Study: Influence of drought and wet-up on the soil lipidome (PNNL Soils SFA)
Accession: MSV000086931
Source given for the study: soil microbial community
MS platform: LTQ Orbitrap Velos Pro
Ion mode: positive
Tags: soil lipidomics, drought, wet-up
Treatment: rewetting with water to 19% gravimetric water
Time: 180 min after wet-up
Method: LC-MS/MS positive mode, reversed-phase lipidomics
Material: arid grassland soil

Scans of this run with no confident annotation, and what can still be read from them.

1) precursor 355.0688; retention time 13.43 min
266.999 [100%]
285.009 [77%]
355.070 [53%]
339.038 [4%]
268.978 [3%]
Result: Reads as siloxane background ion. Estimated probability 0.95.

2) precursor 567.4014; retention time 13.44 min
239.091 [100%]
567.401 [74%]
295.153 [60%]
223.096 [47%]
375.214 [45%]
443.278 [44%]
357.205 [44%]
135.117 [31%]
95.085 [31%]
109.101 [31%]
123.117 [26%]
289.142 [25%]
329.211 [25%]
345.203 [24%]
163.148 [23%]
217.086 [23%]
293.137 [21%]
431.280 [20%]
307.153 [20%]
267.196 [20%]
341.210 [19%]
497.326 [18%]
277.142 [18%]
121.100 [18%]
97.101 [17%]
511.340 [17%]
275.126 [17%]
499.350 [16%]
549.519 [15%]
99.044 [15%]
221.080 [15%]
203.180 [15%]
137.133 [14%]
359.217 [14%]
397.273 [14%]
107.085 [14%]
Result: Tentatively Furoadhyperforin B, CCC(C)C(=O)C12C(=O)C3=C(OC(C(C)(C)O)C3)C(CC=C(C)C)(CC(CC=C(C)C)C1(C)CCC=C(C)C)C2=O or a related isomer (C36H54O5, [M+H]+). Class: Prenol lipids. This scan alone may not settle the call. Estimated probability 0.51.
Fragment ions: 95.085: C7H11+ | 97.101: C7H13+ | 99.044: C5H7O2+ | 107.085: C8H11+ | 109.101: C8H13+ | 121.100: C9H13+ | 123.117: C9H15+ | 135.117: C10H15+ | 163.148: C12H19+ | 203.180: C15H23+ | 217.086: C13H13O3+ | 221.080: C12H13O4+ | 223.096: C12H15O4+ | 239.091: C12H15O5+ | 267.196: C16H27O3+ | 275.126: C16H19O4+ | 277.142: C16H21O4+ | 289.142: C17H21O4+ | 293.137: C16H21O5+ | 295.153: C16H23O5+ | 307.153: C17H23O5+ | 329.211: C21H29O3+ | 341.210: C22H29O3+ | 345.203: C21H29O4+ | 357.205: C22H29O4+ | 375.214: C22H31O5+ | 397.273: C26H37O3+ | 431.280: C26H39O5+ | 443.278: C27H39O5+ | 497.326: C31H45O5+ loss of C5H10 | 511.340: C32H47O5+ loss of C4H8 | 567.401: precursor

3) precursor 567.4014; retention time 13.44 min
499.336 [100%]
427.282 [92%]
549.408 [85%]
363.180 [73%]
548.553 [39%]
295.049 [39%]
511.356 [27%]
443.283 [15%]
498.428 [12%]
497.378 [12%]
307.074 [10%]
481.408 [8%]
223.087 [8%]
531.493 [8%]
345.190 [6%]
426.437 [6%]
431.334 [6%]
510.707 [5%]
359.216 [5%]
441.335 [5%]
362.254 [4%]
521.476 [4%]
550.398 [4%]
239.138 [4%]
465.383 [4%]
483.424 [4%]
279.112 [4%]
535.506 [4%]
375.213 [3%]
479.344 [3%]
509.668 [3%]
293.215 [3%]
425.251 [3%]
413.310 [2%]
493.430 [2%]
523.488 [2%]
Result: Ion formula probably C36H55O5+. Some main peaks are unassigned, so the spectrum may be mixed.

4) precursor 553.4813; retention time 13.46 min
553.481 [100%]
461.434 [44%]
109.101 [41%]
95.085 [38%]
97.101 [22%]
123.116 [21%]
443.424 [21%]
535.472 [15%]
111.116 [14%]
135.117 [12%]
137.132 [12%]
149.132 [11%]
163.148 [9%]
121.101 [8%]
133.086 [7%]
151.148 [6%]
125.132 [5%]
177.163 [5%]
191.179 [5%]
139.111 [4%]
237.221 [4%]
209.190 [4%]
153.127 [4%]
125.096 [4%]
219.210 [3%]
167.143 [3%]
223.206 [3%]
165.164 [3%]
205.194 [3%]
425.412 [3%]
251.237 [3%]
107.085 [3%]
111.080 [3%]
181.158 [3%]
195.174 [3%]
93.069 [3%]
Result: Ion formula probably C34H65O5+.
Fragment ions: 93.069: C7H9+ | 95.085: C7H11+ | 97.101: C7H13+ | 107.085: C8H11+ | 109.101: C8H13+ | 111.080: C7H11O+ | 111.116: C8H15+ | 121.101: C9H13+ | 123.116: C9H15+ | 125.096: C8H13O+ | 125.132: C9H17+ | 135.117: C10H15+ | 137.132: C10H17+ | 139.111: C9H15O+ | 149.132: C11H17+ | 151.148: C11H19+ | 153.127: C10H17O+ | 163.148: C12H19+ | 165.164: C12H21+ | 167.143: C11H19O+ | 177.163: C13H21+ | 181.158: C12H21O+ | 191.179: C14H23+ | 195.174: C13H23O+ | 205.194: C15H25+ | 209.190: C14H25O+ | 219.210: C16H27+ | 223.206: C15H27O+ | 237.221: C16H29O+ | 251.237: C17H31O+ | 425.412: C31H53+ | 443.424: C31H55O+ | 461.434: C31H57O2+ loss of C3H8O3 | 535.472: C34H63O4+ loss of H2O | 553.481: precursor

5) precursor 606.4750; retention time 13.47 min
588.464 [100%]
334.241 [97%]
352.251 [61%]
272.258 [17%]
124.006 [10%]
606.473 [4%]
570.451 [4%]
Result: Ion formula probably C33H68NO6S+. Estimated probability 0.67.
Fragment ions: 124.006: C2H6NO3S+ | 272.258: C16H34NO2+ | 334.241: C17H36NO3S+ | 352.251: C17H38NO4S+ | 588.464: C33H66NO5S+ loss of H2O | 606.473: precursor

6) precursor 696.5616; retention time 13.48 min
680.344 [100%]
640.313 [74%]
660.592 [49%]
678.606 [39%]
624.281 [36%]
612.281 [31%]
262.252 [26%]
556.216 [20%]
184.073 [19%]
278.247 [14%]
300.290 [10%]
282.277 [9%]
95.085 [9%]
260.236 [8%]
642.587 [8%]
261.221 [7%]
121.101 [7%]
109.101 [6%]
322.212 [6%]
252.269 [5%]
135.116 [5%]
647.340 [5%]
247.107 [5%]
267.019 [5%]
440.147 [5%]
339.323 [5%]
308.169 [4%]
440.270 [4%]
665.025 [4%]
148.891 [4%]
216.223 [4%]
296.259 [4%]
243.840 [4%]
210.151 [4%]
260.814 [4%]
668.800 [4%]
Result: By mass alone: 135.116 C10H15+, 121.101 C9H13+, 109.101 C8H13+, 95.085 C7H11+.

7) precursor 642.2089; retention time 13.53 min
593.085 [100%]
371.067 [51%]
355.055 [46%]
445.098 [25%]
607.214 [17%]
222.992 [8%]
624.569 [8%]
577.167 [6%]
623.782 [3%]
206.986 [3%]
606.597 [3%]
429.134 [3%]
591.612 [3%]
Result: Reads as siloxane background ion. This scan alone may not settle the call. Estimated probability 0.93.

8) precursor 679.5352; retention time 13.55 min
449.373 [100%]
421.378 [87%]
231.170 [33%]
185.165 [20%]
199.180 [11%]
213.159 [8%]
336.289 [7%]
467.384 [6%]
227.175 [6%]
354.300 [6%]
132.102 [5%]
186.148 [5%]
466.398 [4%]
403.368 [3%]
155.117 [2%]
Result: Formula candidates: C36H76N2O7P+ (score 0.34, explains 100%). By mass alone: 132.102 C6H14NO2+.

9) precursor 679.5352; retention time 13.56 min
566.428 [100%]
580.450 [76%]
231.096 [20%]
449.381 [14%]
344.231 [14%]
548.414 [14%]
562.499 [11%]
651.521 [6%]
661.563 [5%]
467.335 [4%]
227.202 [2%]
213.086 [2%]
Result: Formula candidates: C36H76N2O7P+ (score 0.19, explains 75%).

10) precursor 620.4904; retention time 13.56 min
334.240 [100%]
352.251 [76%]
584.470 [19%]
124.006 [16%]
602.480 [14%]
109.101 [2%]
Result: Tentatively Sulfobacin A, CC(C)CCCCCCCCCCCC(O)CC(=O)NC(CS(=O)(=O)O)C(O)CCCCCCCCCCCC(C)C or a related isomer (C34H69NO6S, [M+H]+). Estimated probability 0.53.
Possible structures for C34H69NO6S [M+H]+ (probability): 0.53 Sulfobacin A, CC(C)CCCCCCCCCCCC(O)CC(=O)NC(CS(=O)(=O)O)C(O)CCCCCCCCCCCC(C)C | 0.09 CCCCCCCCCCCCCCCC(O)C(=O)NC(CS(=O)(=O)O)C(O)CCCCCCCCCCCCCC | 0.38 other
Fragment ions: 124.006: C2H6NO3S+ | 334.240: C17H36NO3S+ | 352.251: C17H38NO4S+ | 584.470: C34H66NO4S+ loss of 2 H2O | 602.480: C34H68NO5S+ loss of H2O

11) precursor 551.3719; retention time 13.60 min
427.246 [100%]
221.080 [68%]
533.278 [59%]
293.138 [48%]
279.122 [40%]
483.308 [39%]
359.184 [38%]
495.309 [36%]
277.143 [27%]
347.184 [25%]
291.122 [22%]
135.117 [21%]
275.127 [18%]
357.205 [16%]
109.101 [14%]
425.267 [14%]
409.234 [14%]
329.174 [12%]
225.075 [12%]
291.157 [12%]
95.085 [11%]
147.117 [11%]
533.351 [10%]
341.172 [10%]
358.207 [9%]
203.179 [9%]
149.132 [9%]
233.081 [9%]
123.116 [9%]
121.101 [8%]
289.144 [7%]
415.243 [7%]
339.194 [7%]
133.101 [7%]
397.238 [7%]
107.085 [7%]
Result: Ion formula probably C35H51O5+. Estimated probability 0.72.
Possible structures for C35H50O5 [M+H]+ (probability): 0.06 CC(C)=CCCC1(C)C(CC=C(C)C)CC2(CC=C(C)C)C(=O)C1(C(=O)C(C)C)C(=O)C1=C2OC(C)(C)C2OC12 (in silico) | 0.04 CC(C)=CCCC(C)=CCC12CC3C(C4OC4(C)C)C(CC=C(C)C)(C1=O)C(=O)C(C(=O)C(C)C)(C2=O)C3(C)C | 0.90 other
Fragment ions: 95.085: C7H11+ | 107.085: C8H11+ | 109.101: C8H13+ | 121.101: C9H13+ | 123.116: C9H15+ | 133.101: C10H13+ | 135.117: C10H15+ | 147.117: C11H15+ | 149.132: C11H17+ | 203.179: C15H23+ | 221.080: C12H13O4+ | 225.075: C11H13O5+ | 233.081: C13H13O4+ | 275.127: C16H19O4+ | 277.143: C16H21O4+ | 279.122: C15H19O5+ | 289.144: C17H21O4+ | 291.122: C16H19O5+ | 291.157: C17H23O4+ | 293.138: C16H21O5+ | 329.174: C20H25O4+ | 339.194: C22H27O3+ | 341.172: C21H25O4+ | 347.184: C20H27O5+ | 357.205: C22H29O4+ | 359.184: C21H27O5+ | 397.238: C25H33O4+ | 425.267: C27H37O4+ | 427.246: C26H35O5+ | 483.308: C30H43O5+ loss of C5H8 | 495.309: C31H43O5+ loss of C4H8

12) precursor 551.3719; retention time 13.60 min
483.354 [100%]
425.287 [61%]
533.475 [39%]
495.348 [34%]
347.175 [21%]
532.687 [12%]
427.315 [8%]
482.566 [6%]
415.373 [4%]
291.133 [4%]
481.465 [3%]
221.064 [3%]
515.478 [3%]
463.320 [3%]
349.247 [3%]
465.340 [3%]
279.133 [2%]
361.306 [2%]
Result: Ion formula probably C35H51O5+. This scan alone may not settle the call. Some main peaks are unassigned, so the spectrum may be mixed.

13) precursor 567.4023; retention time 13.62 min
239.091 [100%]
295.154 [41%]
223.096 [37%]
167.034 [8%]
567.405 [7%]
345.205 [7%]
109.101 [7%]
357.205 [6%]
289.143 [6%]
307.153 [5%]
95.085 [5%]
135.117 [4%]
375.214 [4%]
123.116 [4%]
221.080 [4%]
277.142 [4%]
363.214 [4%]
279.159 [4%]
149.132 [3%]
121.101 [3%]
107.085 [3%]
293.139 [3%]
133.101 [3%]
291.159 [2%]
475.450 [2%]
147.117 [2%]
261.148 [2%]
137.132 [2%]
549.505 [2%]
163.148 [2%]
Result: Tentatively Furoadhyperforin B, CCC(C)C(=O)C12C(=O)C3=C(OC(C(C)(C)O)C3)C(CC=C(C)C)(CC(CC=C(C)C)C1(C)CCC=C(C)C)C2=O or a related isomer (C36H54O5, [M+H]+). Class: Prenol lipids. Estimated probability 0.52.
Fragment ions: 95.085: C7H11+ | 109.101: C8H13+ | 135.117: C10H15+ | 167.034: C8H7O4+ | 223.096: C12H15O4+ | 239.091: C12H15O5+ | 289.143: C17H21O4+ | 295.154: C16H23O5+ | 307.153: C17H23O5+ | 345.205: C21H29O4+ | 357.205: C22H29O4+ | 375.214: C22H31O5+ | 567.405: precursor

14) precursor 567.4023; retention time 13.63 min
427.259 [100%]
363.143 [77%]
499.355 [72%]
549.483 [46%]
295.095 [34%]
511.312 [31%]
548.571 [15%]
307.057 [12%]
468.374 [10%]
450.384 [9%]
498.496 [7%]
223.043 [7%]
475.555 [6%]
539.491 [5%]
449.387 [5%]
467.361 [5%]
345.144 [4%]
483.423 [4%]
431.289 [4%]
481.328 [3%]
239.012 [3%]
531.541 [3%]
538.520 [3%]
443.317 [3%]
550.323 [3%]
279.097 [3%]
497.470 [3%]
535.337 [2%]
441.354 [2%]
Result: Ion formula C36H55O5+; adduct and structure open. This scan alone may not settle the call. Some main peaks are unassigned, so the spectrum may be mixed.

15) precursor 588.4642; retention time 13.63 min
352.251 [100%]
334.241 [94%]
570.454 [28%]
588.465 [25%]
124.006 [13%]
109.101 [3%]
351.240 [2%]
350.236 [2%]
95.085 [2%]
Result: Tentatively CCCCCCC=CCCCCCCCC(=O)NC(CS(=O)(=O)O)C(O)CCCCCCCCCCCCCC or a related isomer (C33H65NO5S, [M+H]+). Estimated probability 0.59.
Possible structures for C33H65NO5S [M+H]+ (probability): 0.59 CCCCCCC=CCCCCCCCC(=O)NC(CS(=O)(=O)O)C(O)CCCCCCCCCCCCCC | 0.41 other
Fragment ions: 124.006: C2H6NO3S+ | 334.241: C17H36NO3S+ | 352.251: C17H38NO4S+ | 570.454: C33H64NO4S+ loss of H2O | 588.465: precursor

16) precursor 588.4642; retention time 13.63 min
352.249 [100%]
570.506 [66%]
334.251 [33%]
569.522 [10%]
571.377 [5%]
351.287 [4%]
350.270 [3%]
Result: Tentatively CCCCCCC=CCCCCCCCC(=O)NC(CS(=O)(=O)O)C(O)CCCCCCCCCCCCCC or a related isomer (C33H65NO5S, [M+H]+). This scan alone may not settle the call. Estimated probability 0.53.
Possible structures for C33H65NO5S [M+H]+ (probability): 0.53 CCCCCCC=CCCCCCCCC(=O)NC(CS(=O)(=O)O)C(O)CCCCCCCCCCCCCC | 0.47 other
Fragment ions: 352.249: C17H38NO4S+
